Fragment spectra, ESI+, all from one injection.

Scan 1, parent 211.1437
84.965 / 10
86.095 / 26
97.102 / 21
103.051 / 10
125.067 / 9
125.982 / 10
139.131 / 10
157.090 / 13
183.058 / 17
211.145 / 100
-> Ion C11H19N2O2+, likely [M+H]+ of C11H18N2O2; structure open. Retention 388 s.

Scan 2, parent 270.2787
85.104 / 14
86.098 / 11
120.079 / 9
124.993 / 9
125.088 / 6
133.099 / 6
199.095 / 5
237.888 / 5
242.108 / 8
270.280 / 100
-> Ion formula probably C17H36NO+. Retention 409 s.

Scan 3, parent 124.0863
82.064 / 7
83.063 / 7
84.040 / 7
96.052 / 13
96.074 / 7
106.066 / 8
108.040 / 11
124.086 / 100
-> Ion formula C6H10N3+; adduct and structure open. This scan alone may not settle the call. Retention 411 s.

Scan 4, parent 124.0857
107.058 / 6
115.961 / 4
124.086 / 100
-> Likely inorganic or metal-containing ion. This scan alone may not settle the call. Retention 441 s.

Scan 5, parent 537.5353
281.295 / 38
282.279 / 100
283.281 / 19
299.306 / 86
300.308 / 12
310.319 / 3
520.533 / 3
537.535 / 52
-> Tentatively N-[2-(hexadecanoylamino)ethyl]hexadecanamide, CCCCCCCCCCCCCCCC(=O)NCCNC(=O)CCCCCCCCCCCCCCC or a related isomer (C34H68N2O2, [M+H]+). Class: Fatty Acyls. Retention 450 s.
Structure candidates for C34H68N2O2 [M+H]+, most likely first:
- N-[2-(hexadecanoylamino)ethyl]hexadecanamide, CCCCCCCCCCCCCCCC(=O)NCCNC(=O)CCCCCCCCCCCCCCC: 0.67
- something else: 0.33
Assigned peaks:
- m/z 281.295 C18H37N2+
- m/z 282.279 C18H36NO+
- m/z 299.306 C18H39N2O+
- m/z 537.535 C34H69N2O2+ precursor

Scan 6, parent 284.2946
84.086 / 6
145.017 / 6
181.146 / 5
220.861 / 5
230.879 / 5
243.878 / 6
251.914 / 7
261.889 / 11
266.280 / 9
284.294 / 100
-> Ion formula C18H38NO+; adduct and structure open. Retention 461 s.

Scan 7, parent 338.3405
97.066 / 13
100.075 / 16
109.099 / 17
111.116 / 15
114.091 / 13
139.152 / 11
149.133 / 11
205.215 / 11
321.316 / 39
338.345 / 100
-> Low-mass fragments fit 111.116 C8H15+, 97.066 C6H9O+. Retention 465 s.

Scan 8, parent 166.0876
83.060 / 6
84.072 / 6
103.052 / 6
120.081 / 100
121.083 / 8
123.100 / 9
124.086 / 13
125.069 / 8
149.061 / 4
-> Not annotated. Retention 473 s.

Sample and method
Species named by the depositors: Homo sapiens
Acquired on: maXis
Run details: method: C18 reverse phase, positive ESI, maXis Impact HD; setting: aerobic; material: culture supernatant; medium: reinforced clostridial medium; strain: Klebsiella oxytoca MIT 09-7231; extract: SPE, 100% methanol elution
Dataset: HMP cultures full set
Keywords: bacteria, cultures, gut
